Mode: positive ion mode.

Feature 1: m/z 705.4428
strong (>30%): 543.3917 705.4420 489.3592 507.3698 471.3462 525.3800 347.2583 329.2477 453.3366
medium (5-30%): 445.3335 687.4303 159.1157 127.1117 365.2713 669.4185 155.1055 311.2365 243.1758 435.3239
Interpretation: Neutral losses: H2O to 687.4303, C6H10O5 to 543.3917, C6H12O6 to 525.3800. No formula scored well. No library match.

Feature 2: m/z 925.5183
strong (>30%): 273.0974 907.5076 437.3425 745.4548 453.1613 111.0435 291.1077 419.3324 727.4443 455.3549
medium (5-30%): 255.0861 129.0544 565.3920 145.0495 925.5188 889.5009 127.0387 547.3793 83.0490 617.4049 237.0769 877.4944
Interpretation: Likely formula C48H76O17 ([M+H]+, ion C48H77O17+). Estimated probability 0.85.
Peaks:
m/z 925.5188 precursor
m/z 907.5076 C48H75O16+
m/z 877.4944 C47H73O15+
m/z 745.4548 C42H65O11+
m/z 727.4443 C42H63O10+
m/z 617.4049 C36H57O8+
m/z 565.3920 C36H53O5+
m/z 547.3793 C36H51O4+
m/z 455.3549 C30H47O3+
m/z 453.1613 C18H29O13+
m/z 437.3425 C30H45O2+
m/z 419.3324 C30H43O+
m/z 291.1077 C12H19O8+
m/z 273.0974 C12H17O7+
m/z 255.0861 C12H15O6+
m/z 237.0769 C12H13O5+
m/z 145.0495 C6H9O4+
m/z 129.0544 C6H9O3+
m/z 127.0387 C6H7O3+
m/z 111.0435 C6H7O2+
m/z 83.0490 C5H7O+

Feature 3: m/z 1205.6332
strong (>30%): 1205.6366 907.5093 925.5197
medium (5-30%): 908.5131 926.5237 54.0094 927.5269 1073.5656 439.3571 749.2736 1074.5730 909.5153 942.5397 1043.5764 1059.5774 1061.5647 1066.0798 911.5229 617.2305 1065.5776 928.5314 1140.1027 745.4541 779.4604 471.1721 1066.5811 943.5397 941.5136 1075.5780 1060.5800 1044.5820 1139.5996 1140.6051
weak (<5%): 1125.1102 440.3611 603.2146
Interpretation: Likely formula C59H96O25 ([M+H]+, ion C59H97O25+). A better scan would help confirm this. Estimated probability 0.87.
Peaks:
m/z 1205.6366 precursor
m/z 1140.6051 C58H92O22+•
m/z 1139.5996 C58H91O22+
m/z 1074.5730 C57H86O19+•
m/z 1073.5656 C57H85O19+
m/z 1066.5811 C48H90O25+•
m/z 1061.5647 C56H85O19+
m/z 1060.5800 C53H88O21+•
m/z 1059.5774 C53H87O21+
m/z 1043.5764 C53H87O20+
m/z 942.5397 C45H82O20+•
m/z 926.5237 C48H78O17+•
m/z 911.5229 C44H79O19+
m/z 779.4604 C42H67O13+
m/z 749.2736 C29H49O22+
m/z 745.4541 C42H65O11+
m/z 471.1721 C18H31O14+
m/z 439.3571 C30H47O2+
Chance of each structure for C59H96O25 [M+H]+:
Hederasaponin B, CC1OC(OC2C(CO)OC(OCC3OC(OC(=O)C45CCC(C)(C)CC4C4=CCC6C7(C)CCC(OC8OCC(O)C(O)C8OC8OC(C)C(O)C(O)C8O)C(C)(C)C7CCC6(C)C4(C)CC5)C(O)C(O)C3O)C(O)C2O)C(O)C(O)C1O 0.27
CC1OC(OC2C(O)C(C)OC(OC3C(OC4CCC5(C)C(CCC6(C)C5CC=C5C7CC(C)(C)CCC7(C(=O)OC7OC(CO)C(OC8OC(CO)C(O)C(O)C8O)C(O)C7O)CCC56C)C4(C)C)OCC(O)C3O)C2O)C(O)C(O)C1O 0.10
CC1OC(OC2C(OC(=O)C34CCC(C)(C)CC3C3=CCC5C6(C)CCC(OC7OCC(O)C(OC8OC(CO)C(O)C(O)C8O)C7OC7OC(C)C(O)C(O)C7O)C(C)(C)C6CCC5(C)C3(C)CC4)OC(CO)C(O)C2O)C(O)C(O)C1O 0.10
CC1OC(OC2C(CO)OC(OC(=O)C34CCC(C)(C)CC3C3=CCC5C6(C)CCC(OC7OCC(OC8OC(CO)C(O)C(O)C8O)C(O)C7OC7OC(C)C(O)C(O)C7O)C(C)(C)C6CCC5(C)C3(C)CC4)C(O)C2O)C(O)C(O)C1O 0.08
Cussosaponin C, C=C(C)C1CCC2(C(=O)OC3OC(COC4OC(CO)C(OC5OC(C)C(O)C(O)C5O)C(O)C4O)C(O)C(O)C3O)CCC3(C)C(CCC4C5(C)CCC(OC6OCC(O)C(O)C6OC6OC(C)C(O)C(O)C6O)C(C)(C)C5CCC43C)C12 0.05
not listed 0.40
